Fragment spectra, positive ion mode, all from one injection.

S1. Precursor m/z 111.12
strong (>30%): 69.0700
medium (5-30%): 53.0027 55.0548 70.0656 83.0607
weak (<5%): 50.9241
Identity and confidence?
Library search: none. No confident formula. tR 214 s.

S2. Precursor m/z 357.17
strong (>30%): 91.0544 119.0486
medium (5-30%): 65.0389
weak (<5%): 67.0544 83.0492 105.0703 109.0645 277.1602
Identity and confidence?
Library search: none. No confident formula. By mass alone: 91.0544 C7H7+, 65.0389 C5H5+. tR 214 s.

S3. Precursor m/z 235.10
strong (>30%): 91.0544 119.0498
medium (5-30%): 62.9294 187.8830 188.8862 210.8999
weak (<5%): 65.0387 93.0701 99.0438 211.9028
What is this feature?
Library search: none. No confident formula. By mass alone: 91.0544 C7H7+. tR 215 s.

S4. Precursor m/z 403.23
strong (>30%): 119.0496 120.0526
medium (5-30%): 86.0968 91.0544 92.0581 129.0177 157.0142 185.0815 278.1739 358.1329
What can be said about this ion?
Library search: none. No confident formula. By mass alone: 91.0544 C7H7+, 86.0968 C5H12N+. tR 215 s.

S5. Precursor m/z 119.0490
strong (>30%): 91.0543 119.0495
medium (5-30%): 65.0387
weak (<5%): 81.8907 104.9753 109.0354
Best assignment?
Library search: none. No confident formula. By mass alone: 91.0543 C7H7+, 65.0387 C5H5+. tR 215 s.

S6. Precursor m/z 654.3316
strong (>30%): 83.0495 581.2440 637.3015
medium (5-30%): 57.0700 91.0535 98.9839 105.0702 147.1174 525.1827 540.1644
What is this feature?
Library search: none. No confident formula. By mass alone: 105.0702 C8H9+, 83.0495 C5H7O+, 57.0700 C4H9+. tR 216 s.

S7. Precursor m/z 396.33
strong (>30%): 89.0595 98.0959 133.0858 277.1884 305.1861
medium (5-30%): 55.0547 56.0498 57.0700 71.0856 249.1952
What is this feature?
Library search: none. No confident formula. By mass alone: 133.0858 C6H13O3+, 89.0595 C4H9O2+, 71.0856 C5H11+, 57.0700 C4H9+, 56.0498 C3H6N+, 55.0547 C4H7+. tR 216 s.

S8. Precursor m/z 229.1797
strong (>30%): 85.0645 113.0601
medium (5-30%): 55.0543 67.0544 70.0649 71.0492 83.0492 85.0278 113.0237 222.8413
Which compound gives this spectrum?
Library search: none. No confident formula. By mass alone: 113.0601 C6H9O2+, 85.0645 C5H9O+, 83.0492 C5H7O+, 71.0492 C4H7O+, 67.0544 C5H7+, 55.0543 C4H7+. tR 217 s.

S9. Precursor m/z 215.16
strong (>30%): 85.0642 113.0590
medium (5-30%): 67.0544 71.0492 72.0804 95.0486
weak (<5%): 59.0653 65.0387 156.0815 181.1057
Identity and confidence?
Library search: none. No confident formula. tR 217 s.

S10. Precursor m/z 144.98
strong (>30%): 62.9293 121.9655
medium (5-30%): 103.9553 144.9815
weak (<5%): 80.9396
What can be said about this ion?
Reads as inorganic or metal-containing ion. tR 217 s.

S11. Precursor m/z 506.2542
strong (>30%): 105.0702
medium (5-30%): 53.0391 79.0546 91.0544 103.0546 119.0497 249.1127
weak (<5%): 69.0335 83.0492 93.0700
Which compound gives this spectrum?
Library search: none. No confident formula. By mass alone: 105.0702 C8H9+, 103.0546 C8H7+, 91.0544 C7H7+, 79.0546 C6H7+, 53.0391 C4H5+. tR 218 s.

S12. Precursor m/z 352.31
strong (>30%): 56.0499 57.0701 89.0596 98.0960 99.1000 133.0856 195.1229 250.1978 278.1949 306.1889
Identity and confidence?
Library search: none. No confident formula. By mass alone: 133.0856 C6H13O3+, 98.0960 C6H12N+, 89.0596 C4H9O2+, 57.0701 C4H9+, 56.0499 C3H6N+. tR 218 s.

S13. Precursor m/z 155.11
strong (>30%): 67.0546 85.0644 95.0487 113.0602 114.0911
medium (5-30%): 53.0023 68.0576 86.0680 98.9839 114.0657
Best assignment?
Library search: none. No confident formula. tR 218 s.

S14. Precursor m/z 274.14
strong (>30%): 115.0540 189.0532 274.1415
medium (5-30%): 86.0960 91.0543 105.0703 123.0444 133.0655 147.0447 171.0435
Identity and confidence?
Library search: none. No confident formula. By mass alone: 123.0444 C7H7O2+, 105.0703 C8H9+, 91.0543 C7H7+, 86.0960 C5H12N+. tR 218 s.

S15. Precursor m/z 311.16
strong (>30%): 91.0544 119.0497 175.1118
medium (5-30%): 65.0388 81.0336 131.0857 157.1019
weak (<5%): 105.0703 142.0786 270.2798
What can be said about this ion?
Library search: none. No confident formula. By mass alone: 131.0857 C10H11+, 91.0544 C7H7+, 81.0336 C5H5O+, 65.0388 C5H5+. tR 219 s.

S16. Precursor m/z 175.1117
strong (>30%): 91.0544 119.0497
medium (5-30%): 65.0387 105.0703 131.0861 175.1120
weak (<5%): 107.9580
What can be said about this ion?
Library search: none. No confident formula. By mass alone: 105.0703 C8H9+, 91.0544 C7H7+, 65.0387 C5H5+. tR 219 s.

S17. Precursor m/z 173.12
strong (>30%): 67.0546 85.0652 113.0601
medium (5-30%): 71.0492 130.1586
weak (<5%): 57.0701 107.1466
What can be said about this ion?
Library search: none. No confident formula. tR 220 s.

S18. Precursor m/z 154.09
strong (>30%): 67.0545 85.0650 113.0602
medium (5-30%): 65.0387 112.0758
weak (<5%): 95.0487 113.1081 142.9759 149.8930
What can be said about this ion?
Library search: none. No confident formula. tR 220 s.

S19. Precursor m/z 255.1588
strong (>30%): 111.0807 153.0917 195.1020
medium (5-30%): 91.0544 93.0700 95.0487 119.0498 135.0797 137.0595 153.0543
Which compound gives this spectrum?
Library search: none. No confident formula. By mass alone: 153.0543 C8H9O3+, 111.0807 C7H11O+, 95.0487 C6H7O+, 93.0700 C7H9+, 91.0544 C7H7+. tR 220 s.

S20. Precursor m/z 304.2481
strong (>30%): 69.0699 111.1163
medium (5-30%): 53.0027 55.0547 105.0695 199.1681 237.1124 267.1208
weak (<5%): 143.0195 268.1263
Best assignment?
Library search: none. No confident formula. By mass alone: 69.0699 C5H9+. tR 220 s.

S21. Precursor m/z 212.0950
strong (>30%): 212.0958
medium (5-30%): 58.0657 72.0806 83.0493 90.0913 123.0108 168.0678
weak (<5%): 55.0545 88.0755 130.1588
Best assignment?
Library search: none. No confident formula. By mass alone: 90.0913 C4H12NO+, 88.0755 C4H10NO+, 72.0806 C4H10N+, 55.0545 C4H7+. tR 221 s.

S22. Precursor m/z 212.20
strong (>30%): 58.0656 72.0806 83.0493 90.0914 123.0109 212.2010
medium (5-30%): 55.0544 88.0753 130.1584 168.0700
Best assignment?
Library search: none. No confident formula. By mass alone: 90.0914 C4H12NO+, 88.0753 C4H10NO+, 83.0493 C5H7O+, 72.0806 C4H10N+, 55.0544 C4H7+. tR 221 s.

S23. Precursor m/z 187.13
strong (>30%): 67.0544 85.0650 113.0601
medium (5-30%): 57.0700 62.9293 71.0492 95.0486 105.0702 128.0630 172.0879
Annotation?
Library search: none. No confident formula. By mass alone: 113.0601 C6H9O2+. tR 221 s.

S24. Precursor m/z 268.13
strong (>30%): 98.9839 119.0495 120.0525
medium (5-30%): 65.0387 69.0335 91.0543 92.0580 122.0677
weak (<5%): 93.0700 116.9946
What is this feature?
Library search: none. No confident formula. By mass alone: 91.0543 C7H7+, 69.0335 C4H5O+, 65.0387 C5H5+. tR 221 s.

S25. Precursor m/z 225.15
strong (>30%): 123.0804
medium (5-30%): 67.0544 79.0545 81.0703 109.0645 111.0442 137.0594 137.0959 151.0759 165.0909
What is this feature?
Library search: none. No confident formula. By mass alone: 137.0959 C9H13O+, 123.0804 C8H11O+, 111.0442 C6H7O2+, 109.0645 C7H9O+, 81.0703 C6H9+, 79.0545 C6H7+, 67.0544 C5H7+. tR 222 s.

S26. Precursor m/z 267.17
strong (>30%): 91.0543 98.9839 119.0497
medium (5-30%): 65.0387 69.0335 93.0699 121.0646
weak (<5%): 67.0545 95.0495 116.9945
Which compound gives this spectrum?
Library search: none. No confident formula. By mass alone: 121.0646 C8H9O+, 93.0699 C7H9+, 91.0543 C7H7+, 69.0335 C4H5O+, 65.0387 C5H5+. tR 222 s.

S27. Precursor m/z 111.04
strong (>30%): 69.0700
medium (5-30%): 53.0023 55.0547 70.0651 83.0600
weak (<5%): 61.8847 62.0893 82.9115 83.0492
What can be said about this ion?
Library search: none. No confident formula. tR 223 s.

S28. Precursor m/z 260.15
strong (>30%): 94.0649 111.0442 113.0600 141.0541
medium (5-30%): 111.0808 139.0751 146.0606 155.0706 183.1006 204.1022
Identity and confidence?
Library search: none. No confident formula. By mass alone: 155.0706 C8H11O3+, 113.0600 C6H9O2+, 111.0808 C7H11O+, 111.0442 C6H7O2+, 94.0649 C6H8N+. tR 224 s.

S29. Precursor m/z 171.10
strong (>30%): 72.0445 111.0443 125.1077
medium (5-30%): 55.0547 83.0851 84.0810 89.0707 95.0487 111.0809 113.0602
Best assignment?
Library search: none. No confident formula. By mass alone: 125.1077 C7H13N2+, 113.0602 C6H9O2+, 111.0443 C6H7O2+, 83.0851 C6H11+. tR 224 s.

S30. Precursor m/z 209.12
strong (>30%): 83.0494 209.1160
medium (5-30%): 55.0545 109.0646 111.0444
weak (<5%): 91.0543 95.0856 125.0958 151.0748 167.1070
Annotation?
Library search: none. No confident formula. tR 225 s.

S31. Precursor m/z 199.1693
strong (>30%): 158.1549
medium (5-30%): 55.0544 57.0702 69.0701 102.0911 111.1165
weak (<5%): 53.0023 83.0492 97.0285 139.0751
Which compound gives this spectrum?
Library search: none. No confident formula. By mass alone: 111.1165 C8H15+, 69.0701 C5H9+, 57.0702 C4H9+, 55.0544 C4H7+. tR 225 s.

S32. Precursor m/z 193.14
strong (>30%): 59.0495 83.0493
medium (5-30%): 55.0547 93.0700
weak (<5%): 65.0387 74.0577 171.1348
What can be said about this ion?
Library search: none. No confident formula. tR 226 s.

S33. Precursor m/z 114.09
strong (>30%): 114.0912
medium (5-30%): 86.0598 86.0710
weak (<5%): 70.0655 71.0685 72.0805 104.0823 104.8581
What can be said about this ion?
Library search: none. No confident formula. By mass alone: 86.0710 C3H8N3+, 86.0598 C4H8NO+, 72.0805 C4H10N+, 70.0655 C4H8N+. tR 226 s.

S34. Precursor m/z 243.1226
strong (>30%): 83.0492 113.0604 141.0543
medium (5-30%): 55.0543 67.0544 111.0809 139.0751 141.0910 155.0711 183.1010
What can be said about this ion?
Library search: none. No confident formula. By mass alone: 141.0910 C8H13O2+, 141.0543 C7H9O3+, 111.0809 C7H11O+, 83.0492 C5H7O+, 67.0544 C5H7+, 55.0543 C4H7+. tR 226 s.

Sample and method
Organism: Homo sapiens
Mass spectrometer: Q Exactive
Preparation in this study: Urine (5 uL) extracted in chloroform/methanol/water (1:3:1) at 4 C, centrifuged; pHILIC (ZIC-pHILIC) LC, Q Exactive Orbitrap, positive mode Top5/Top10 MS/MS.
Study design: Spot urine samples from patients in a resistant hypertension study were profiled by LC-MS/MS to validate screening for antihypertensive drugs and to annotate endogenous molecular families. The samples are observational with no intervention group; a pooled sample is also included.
Extract: chloroform/methanol/water (1:3:1)
Material: urine
Smoking: Smoker
Method: pHILIC, Q Exactive, positive mode MS/MS
Clinical group: resistant hypertension patients
Title: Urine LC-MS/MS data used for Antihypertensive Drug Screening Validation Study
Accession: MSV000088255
